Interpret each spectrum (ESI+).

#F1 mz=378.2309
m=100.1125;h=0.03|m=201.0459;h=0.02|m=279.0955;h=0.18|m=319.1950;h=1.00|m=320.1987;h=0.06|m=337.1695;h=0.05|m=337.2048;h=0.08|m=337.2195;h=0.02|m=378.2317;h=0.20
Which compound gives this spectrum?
Candidate ion formulas, none certain: C18H36NO5S+ (48% of fragment height). Eluted at 2.0 min.

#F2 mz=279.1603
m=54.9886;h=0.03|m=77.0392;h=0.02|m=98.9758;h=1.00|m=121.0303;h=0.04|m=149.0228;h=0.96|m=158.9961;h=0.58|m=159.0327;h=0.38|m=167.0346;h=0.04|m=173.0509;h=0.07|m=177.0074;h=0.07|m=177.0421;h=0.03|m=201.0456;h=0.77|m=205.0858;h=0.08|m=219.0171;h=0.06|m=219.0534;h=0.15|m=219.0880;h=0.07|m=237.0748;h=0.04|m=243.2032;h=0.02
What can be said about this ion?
Probably not a sample metabolite as such: calcium adduct ion, CaC10H27N2O4+. Estimated probability 0.73. Eluted at 2.0 min.

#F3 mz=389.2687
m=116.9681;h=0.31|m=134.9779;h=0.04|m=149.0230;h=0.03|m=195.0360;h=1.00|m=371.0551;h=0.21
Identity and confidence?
The ion is C24H37O4+. Another ion of the same compound would help confirm this. Much of the strong signal is not assigned to this ion. Eluted at 2.1 min.

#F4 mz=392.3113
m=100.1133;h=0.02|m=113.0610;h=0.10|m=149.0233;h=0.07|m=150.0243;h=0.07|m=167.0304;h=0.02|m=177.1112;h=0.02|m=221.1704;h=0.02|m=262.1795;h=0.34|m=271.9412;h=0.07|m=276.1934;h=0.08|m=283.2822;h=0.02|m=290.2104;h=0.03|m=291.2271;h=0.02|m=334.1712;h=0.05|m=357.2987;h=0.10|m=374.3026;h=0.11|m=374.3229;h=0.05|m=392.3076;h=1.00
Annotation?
Candidate ion formulas, none certain: C19H42N3O5+ (53% of fragment height). Top candidate: [M+H]+ of C19H41N3O5. Assuming C19H42N3O5+: assigned ions: 374.3026 C19H40N3O4+, 291.2271 C14H31N2O4+, 149.0233 C8H5O3+. Neutral losses: H2O to 374.3026. Eluted at 2.1 min.

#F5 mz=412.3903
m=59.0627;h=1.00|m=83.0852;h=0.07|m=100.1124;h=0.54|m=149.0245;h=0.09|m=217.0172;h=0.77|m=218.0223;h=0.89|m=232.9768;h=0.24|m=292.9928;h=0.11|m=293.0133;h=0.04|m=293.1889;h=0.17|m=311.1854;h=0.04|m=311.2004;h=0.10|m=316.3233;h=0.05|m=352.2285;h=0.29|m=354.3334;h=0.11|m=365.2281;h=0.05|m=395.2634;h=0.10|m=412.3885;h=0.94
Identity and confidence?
By mass alone: 100.1124 C6H14N+, 83.0852 C6H11+. Eluted at 2.1 min.

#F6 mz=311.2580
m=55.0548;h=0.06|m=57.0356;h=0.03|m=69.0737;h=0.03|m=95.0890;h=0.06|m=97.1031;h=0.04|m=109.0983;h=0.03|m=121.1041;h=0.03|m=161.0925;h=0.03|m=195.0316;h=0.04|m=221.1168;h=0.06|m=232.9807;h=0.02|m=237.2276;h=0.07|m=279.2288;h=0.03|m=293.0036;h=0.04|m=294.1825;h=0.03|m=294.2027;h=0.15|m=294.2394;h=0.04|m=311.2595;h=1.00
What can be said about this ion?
Tentative composition C19H35O3+. Eluted at 2.1 min.

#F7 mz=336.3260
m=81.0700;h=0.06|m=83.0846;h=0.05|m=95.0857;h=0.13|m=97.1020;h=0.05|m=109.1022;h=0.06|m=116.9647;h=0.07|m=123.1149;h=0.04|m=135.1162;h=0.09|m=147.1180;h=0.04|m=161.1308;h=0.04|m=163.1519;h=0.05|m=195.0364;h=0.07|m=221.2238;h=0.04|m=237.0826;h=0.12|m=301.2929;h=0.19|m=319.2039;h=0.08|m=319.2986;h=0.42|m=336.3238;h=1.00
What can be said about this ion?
Neutral losses: NH3 to 319.2986. By mass alone: 109.1022 C8H13+, 97.1020 C7H13+, 95.0857 C7H11+, 83.0846 C6H11+, 81.0700 C6H9+. Eluted at 2.1 min.

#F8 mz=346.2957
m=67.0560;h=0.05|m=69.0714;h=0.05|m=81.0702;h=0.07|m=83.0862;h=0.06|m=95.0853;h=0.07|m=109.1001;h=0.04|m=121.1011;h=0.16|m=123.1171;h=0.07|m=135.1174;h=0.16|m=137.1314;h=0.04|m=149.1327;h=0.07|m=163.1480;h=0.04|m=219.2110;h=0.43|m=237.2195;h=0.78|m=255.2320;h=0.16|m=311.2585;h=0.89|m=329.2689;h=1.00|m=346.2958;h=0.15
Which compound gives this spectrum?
Ion C19H40NO4+, likely [M+NH4]+ of C19H36O4; structure open. Estimated probability 0.98. Eluted at 2.1 min.
Peaks: 81.0702 C6H9+; 83.0862 C6H11+; 95.0853 C7H11+; 121.1011 C9H13+; 123.1171 C9H15+; 135.1174 C10H15+; 149.1327 C11H17+ (loss of C8H23NO4); 219.2110 C16H27+ (loss of C3H13NO4); 255.2320 C16H31O2+ (loss of C3H9NO2); 311.2585 C19H35O3+ (loss of H2O + NH3); 329.2689 C19H37O4+ (loss of NH3); 346.2958 precursor

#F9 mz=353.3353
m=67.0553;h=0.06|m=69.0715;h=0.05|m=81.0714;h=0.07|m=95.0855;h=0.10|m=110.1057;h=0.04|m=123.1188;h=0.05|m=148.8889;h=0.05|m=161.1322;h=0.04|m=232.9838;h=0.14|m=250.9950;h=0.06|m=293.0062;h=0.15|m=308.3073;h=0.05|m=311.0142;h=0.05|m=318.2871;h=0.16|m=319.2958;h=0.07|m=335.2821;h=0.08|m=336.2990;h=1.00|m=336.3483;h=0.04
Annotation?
By mass alone: 95.0855 C7H11+, 67.0553 C5H7+. Eluted at 2.1 min.

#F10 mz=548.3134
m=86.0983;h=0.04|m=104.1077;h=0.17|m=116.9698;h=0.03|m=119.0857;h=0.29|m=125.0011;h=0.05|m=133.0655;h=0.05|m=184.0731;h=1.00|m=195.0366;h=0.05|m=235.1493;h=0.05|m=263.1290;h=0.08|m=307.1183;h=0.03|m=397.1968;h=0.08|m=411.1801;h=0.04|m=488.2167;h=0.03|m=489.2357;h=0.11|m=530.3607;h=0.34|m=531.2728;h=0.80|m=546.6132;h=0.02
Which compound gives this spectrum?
By mass alone: 119.0857 C9H11+, 104.1077 C5H14NO+. Eluted at 2.1 min.

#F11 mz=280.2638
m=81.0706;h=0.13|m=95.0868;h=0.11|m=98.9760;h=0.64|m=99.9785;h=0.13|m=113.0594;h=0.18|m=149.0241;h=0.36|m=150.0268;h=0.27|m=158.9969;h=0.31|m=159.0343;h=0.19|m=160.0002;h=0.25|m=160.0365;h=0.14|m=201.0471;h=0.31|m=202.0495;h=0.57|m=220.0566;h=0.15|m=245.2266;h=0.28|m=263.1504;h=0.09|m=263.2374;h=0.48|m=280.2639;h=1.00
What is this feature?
Tentative composition C18H34NO+. Eluted at 2.2 min.

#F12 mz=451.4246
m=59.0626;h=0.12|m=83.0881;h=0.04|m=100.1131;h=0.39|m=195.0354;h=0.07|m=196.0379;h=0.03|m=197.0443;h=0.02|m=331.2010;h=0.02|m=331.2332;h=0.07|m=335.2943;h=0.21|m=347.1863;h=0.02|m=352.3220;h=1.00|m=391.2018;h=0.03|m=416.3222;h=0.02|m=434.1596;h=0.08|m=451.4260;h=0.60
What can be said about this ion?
Candidate ion formulas, none certain: C28H55N2O2+ (43% of fragment height). By mass alone: 100.1131 C6H14N+. Eluted at 2.2 min.

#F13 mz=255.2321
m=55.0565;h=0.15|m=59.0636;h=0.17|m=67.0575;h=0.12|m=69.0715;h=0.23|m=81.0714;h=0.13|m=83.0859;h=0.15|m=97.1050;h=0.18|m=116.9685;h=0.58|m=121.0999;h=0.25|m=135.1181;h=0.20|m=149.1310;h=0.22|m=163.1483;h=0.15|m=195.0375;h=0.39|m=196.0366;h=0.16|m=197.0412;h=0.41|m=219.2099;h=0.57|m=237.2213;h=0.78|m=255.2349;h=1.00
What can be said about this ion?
Neutral losses: H2O to 237.2213. By mass alone: 83.0859 C6H11+. Eluted at 2.2 min.

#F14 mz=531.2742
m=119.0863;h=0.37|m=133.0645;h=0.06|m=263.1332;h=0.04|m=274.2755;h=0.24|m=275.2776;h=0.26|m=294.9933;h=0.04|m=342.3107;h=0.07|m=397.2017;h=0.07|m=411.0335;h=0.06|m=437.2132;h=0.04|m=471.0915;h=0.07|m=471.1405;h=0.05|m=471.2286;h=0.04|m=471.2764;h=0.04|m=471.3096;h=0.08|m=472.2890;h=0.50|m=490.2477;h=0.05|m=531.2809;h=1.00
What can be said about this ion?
By mass alone: 119.0863 C9H11+. Eluted at 2.3 min.

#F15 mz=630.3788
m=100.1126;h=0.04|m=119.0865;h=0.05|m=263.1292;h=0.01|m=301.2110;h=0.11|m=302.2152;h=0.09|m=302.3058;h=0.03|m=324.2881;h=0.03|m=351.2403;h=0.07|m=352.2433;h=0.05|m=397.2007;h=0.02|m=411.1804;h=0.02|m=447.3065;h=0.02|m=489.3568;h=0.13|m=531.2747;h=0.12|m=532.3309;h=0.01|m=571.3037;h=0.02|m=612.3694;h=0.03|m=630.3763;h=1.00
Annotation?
Neutral losses: H2O to 612.3694, C3H9N to 571.3037. By mass alone: 119.0865 C9H11+, 100.1126 C6H14N+. Eluted at 2.3 min.

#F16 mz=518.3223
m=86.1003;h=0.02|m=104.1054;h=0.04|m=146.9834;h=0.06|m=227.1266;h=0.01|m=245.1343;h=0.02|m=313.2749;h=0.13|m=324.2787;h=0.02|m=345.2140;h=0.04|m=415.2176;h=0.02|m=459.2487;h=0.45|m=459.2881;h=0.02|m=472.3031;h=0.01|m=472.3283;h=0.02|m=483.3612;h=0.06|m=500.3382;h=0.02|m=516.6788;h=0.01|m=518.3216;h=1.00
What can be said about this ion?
Probably LPC 16:0, C24H50NO7P, as [M+Na]+. Estimated probability 0.88. Eluted at 2.3 min.
Peaks: 146.9834 C4H4O4P+; 313.2749 C19H37O3+; 459.2487 C21H41NaO7P+ (loss of C3H9N); 518.3216 precursor

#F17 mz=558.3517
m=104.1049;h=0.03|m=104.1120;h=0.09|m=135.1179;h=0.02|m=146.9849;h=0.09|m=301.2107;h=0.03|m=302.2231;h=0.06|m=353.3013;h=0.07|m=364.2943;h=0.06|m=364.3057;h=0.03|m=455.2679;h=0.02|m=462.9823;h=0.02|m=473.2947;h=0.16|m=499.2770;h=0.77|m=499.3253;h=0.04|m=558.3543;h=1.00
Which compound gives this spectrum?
Probably LPC 19:1, C27H54NO7P, as [M+Na]+. Estimated probability 0.79. Eluted at 2.3 min.
Peaks: 146.9849 C4H4O4P+; 353.3013 C20H42NaO3+; 499.2770 C24H45NaO7P+ (loss of C3H9N); 558.3543 precursor

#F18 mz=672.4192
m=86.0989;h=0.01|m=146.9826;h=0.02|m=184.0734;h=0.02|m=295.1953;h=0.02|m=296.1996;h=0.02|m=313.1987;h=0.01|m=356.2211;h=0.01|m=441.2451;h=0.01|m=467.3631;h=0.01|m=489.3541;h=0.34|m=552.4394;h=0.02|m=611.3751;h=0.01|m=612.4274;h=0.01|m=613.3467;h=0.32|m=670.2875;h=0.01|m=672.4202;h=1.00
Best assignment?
Tentative composition C33H64NNaO9P+. Estimated probability 0.65. Eluted at 2.3 min.
Peaks: 146.9826 C2H5NaO4P+; 489.3541 C28H50NaO5+ (loss of C5H14NO4P); 552.4394 C29H63NO6P+ (loss of C4HNaO3); 613.3467 C30H55NaO9P+ (loss of C3H9N); 672.4202 precursor

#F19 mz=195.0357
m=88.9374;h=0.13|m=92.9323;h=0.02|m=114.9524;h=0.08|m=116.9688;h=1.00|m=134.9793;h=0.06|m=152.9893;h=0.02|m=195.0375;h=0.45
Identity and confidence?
Likely inorganic or metal-containing ion. Estimated probability 0.80. Eluted at 2.4 min.

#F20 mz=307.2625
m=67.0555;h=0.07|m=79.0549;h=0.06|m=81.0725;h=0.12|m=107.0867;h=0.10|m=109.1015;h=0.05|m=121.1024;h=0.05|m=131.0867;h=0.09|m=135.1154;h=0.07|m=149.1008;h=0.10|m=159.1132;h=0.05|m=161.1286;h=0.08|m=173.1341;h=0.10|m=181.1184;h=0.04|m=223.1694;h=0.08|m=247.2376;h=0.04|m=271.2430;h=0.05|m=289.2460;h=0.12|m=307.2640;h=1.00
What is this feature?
The ion is C20H35O2+. Eluted at 2.4 min.

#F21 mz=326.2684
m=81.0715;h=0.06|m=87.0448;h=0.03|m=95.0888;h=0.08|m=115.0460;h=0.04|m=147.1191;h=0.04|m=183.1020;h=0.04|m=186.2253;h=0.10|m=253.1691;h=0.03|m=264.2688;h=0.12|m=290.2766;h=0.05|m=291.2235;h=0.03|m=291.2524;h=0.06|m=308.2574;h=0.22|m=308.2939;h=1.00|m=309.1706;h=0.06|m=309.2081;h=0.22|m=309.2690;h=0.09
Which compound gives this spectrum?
Tentative composition C19H36NO3+. Eluted at 2.4 min.

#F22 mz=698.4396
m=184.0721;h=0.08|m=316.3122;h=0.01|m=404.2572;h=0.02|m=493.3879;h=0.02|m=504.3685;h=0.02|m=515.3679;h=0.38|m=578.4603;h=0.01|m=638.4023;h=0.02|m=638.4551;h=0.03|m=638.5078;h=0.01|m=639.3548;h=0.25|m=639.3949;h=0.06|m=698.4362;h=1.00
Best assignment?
Ion C35H66NNaO9P+, likely [M+Na]+ of C35H66NO9P; structure open. Estimated probability 0.77. Eluted at 2.4 min.
Peaks: 404.2572 C20H39NO5P+; 698.4362 precursor

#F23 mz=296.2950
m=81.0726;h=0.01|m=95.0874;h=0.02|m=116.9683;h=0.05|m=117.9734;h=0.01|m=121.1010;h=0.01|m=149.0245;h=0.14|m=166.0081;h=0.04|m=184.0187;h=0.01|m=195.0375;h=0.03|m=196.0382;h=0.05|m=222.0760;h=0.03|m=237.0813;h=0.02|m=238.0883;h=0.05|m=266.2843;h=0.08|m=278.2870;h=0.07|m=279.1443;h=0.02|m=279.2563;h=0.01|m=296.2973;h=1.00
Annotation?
The ion is C19H38NO+. Another ion of the same compound would help confirm this. Eluted at 2.4 min.

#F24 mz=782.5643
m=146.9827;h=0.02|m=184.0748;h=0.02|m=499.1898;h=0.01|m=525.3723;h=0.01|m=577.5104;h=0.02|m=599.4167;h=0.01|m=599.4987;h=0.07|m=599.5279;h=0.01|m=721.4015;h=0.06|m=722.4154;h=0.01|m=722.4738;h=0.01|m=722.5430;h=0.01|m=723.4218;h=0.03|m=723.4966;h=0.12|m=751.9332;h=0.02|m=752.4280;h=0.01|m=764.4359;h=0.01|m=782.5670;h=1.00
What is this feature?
Ion C42H82NNaO8P+, likely [M+Na]+ of C42H82NO8P; structure open. Likely class: Glycerophospholipids. Estimated probability 0.81. Eluted at 2.5 min.
Peaks: 146.9827 C2H5NaO4P+; 525.3723 C30H54O5P+; 722.5430 C40H78NNaO6P+ (loss of C2H4O2); 723.4966 C39H73NaO8P+ (loss of C3H9N); 782.5670 precursor

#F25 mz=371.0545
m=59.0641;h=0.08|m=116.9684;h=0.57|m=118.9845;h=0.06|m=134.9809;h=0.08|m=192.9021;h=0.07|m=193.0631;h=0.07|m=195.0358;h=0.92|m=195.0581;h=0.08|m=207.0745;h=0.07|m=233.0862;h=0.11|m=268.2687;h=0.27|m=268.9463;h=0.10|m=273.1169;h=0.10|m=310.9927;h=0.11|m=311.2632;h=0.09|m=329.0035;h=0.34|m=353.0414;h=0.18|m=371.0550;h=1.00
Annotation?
Likely metal adduct ion. Estimated probability 0.78. Eluted at 2.5 min.

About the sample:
Organism: Homo sapiens
Strain: Huh-7
Method: positive mode QTOF
Material: cultured liver cells
Study: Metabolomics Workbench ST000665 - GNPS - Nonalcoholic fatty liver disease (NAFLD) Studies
